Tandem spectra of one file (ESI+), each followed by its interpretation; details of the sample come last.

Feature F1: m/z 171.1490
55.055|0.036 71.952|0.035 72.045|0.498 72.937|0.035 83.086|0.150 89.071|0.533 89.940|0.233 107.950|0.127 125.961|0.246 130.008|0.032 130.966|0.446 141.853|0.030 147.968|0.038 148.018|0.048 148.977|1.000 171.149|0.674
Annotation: Tentative composition C9H19N2O+. Some main peaks are unassigned, so the spectrum may be mixed. RT 115 s.

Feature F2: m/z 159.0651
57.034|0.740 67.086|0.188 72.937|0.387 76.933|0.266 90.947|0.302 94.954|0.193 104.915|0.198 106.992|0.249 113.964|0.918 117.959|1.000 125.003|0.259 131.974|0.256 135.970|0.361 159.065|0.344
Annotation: Tentative composition C7H11O4+. A better scan would help confirm this. RT 114 s.

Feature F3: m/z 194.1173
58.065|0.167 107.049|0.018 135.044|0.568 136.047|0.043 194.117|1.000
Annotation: Tentatively (4-carboxyphenyl)methyl-trimethylazanium, C[N+](C)(C)Cc1ccc(C(=O)O)cc1 (C11H16NO2, [M]+). RT 119 s.
Structure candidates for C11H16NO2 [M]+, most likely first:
(4-carboxyphenyl)methyl-trimethylazanium, C[N+](C)(C)Cc1ccc(C(=O)O)cc1, p=0.57
(3-carboxyphenyl)methyl-trimethylazanium, C[N+](C)(C)Cc1cccc(C(=O)O)c1, p=0.06
not listed, p=0.37
Annotated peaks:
194.117: C11H16NO2+ (precursor)
135.044: C8H7O2+ (C3H9N lost)
58.065: C3H8N+ (C8H8O2 lost)

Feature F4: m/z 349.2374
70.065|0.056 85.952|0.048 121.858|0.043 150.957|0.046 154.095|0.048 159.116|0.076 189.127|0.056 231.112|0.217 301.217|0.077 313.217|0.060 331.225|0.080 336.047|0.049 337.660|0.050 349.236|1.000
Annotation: Neutral losses: 2 H2O to 313.217. Fragments with one fitting formula: 70.065 C4H8N+. Formula: undetermined. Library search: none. RT 133 s.

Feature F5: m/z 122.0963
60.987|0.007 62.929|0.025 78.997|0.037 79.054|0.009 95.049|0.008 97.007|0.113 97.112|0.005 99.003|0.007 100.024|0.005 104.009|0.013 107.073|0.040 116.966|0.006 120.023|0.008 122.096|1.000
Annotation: Tentative composition C8H12N+. RT 124 s.

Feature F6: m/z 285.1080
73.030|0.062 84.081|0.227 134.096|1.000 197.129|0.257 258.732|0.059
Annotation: Fragments with one fitting formula: 84.081 C5H10N+. Tentative formulas, best first: C12H17N2O6+, score 0.08. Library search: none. RT 115 s.

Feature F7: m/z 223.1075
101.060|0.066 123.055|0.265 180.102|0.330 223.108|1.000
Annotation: C11H15N2O3+; most likely C11H14N2O3 as [M+H]+. No structure assigned. RT 109 s.
Annotated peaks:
223.108: C11H15N2O3+ (precursor)
180.102: C10H14NO2+ (HNCO lost)
123.055: C6H7N2O+ (C5H8O2 lost)
101.060: C5H9O2+ (C6H6N2O lost)

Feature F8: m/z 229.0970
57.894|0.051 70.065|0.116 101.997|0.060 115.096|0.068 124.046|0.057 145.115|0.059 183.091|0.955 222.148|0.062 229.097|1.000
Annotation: C13H13N2O2+; most likely C13H12N2O2 as [M+H]+. No structure assigned. RT 137 s.
Annotated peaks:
229.097: C13H13N2O2+ (precursor)
183.091: C12H11N2+ (CH2O2 lost)
70.065: C4H8N+ (C9H5NO2 lost)

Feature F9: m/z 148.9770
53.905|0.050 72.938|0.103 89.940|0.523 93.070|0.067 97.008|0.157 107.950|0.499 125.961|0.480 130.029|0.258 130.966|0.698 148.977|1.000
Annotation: Likely inorganic or metal-containing ion. RT 134 s.

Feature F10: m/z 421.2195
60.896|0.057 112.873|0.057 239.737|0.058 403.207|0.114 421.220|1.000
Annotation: Tentative composition C21H34NaO7+. RT 123 s.

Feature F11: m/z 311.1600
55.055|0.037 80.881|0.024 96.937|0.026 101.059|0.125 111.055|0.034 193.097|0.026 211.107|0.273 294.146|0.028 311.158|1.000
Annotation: Tentative composition C15H23N2O5+. A better scan would help confirm this. RT 137 s.
Annotated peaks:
311.158: C15H23N2O5+ (precursor)
211.107: C10H15N2O3+ (C5H8O2 lost)
193.097: C10H13N2O2+ (C5H10O3 lost)
111.055: C5H7N2O+
101.059: C5H9O2+
55.055: C4H7+

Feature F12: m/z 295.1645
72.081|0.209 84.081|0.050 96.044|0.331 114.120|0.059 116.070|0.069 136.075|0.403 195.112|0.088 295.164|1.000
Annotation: [M+H]+ of C15H22N2O4; probably H-Tyr-Leu-OH, CC(C)CC(NC(=O)C(N)Cc1ccc(O)cc1)C(=O)O or a near isomer. Class: Carboxylic acids and derivatives. RT 118 s.
Structure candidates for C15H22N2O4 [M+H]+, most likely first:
H-Tyr-Ile-OH, CCC(C)C(NC(=O)C(N)Cc1ccc(O)cc1)C(=O)O, p=0.11
H-Tyr-Leu-OH, CC(C)CC(NC(=O)C(N)Cc1ccc(O)cc1)C(=O)O, p=0.10
not listed, p=0.79
Annotated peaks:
295.164: C15H23N2O4+ (precursor)
195.112: C10H15N2O2+ (C5H8O2 lost)
136.075: C8H10NO+ (C7H13NO3 lost)
116.070: C5H10NO2+ (C10H13NO2 lost)
96.044: C5H6NO+ (C10H17NO3 lost)
84.081: C5H10N+
72.081: C4H10N+

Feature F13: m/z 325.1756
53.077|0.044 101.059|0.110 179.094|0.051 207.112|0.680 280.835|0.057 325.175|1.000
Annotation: C16H25N2O5+; most likely C16H24N2O5 as [M+H]+. No structure assigned. A better scan would help confirm this. RT 114 s.
Annotated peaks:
325.175: C16H25N2O5+ (precursor)
207.112: C11H15N2O2+ (C5H10O3 lost)
101.059: C5H9O2+

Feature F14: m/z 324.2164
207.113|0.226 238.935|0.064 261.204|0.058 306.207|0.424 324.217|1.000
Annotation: Composition C18H30NO4+; not identified further. RT 123 s.

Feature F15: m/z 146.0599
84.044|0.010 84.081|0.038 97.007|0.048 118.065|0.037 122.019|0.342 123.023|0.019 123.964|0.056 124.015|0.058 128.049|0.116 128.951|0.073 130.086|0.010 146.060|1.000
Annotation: Composition C9H8NO+; not identified further. RT 138 s.

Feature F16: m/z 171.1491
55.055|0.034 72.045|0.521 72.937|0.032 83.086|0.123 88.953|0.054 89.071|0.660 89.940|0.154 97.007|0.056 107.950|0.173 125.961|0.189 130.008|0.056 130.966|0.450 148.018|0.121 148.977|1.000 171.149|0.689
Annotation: Tentative composition C9H19N2O+. RT 136 s.

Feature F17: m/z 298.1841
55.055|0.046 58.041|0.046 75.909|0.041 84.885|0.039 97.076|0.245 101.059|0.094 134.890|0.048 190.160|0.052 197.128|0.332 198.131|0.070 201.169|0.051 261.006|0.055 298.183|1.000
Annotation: Fragments with one fitting formula: 101.059 C5H9O2+, 97.076 C5H9N2+, 55.055 C4H7+. Formula: undetermined. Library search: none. RT 123 s.

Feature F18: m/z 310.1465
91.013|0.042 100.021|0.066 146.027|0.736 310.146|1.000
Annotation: Tentative composition C16H24NO3S+. A better scan would help confirm this. RT 115 s.
Structure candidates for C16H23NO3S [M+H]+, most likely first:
CCC(C)(C)c1ccc(OCC2NC(C(=O)O)CS2)cc1, p=0.24
Cc1ccc(C(C)(C)C)c(OCC2NC(C(=O)O)CS2)c1, p=0.07
not listed, p=0.69
Annotated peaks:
310.146: C16H24NO3S+ (precursor)
146.027: C5H8NO2S+ (C11H16O lost)
100.021: C4H6NS+

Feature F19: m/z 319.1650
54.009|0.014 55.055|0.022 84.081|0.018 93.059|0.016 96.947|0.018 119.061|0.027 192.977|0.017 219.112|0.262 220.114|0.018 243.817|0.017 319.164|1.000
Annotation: C17H23N2O4+; most likely C17H22N2O4 as [M+H]+. No structure assigned. A better scan would help confirm this. RT 133 s.
Annotated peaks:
319.164: C17H23N2O4+ (precursor)
219.112: C12H15N2O2+ (C5H8O2 lost)
119.061: C7H7N2+
84.081: C5H10N+
55.055: C4H7+

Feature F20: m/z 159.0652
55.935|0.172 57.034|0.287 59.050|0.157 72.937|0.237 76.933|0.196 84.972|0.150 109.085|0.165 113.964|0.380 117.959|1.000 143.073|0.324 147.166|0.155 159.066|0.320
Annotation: Tentative composition C7H11O4+. A better scan would help confirm this. RT 135 s.

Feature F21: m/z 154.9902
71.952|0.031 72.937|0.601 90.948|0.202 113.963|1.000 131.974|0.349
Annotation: Likely inorganic or metal-containing ion. RT 138 s.

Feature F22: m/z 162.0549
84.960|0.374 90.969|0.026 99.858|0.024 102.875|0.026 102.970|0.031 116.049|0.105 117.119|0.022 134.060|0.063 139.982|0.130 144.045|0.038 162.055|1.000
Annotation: Tentative composition C9H8NO2+. RT 110 s.

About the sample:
Source: Rattus
Instrument: Q Exactive
Preparation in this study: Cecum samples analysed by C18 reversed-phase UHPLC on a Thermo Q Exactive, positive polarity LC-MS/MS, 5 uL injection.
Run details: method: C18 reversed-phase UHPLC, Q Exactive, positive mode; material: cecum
Study: SEED - Rat Cecum
MassIVE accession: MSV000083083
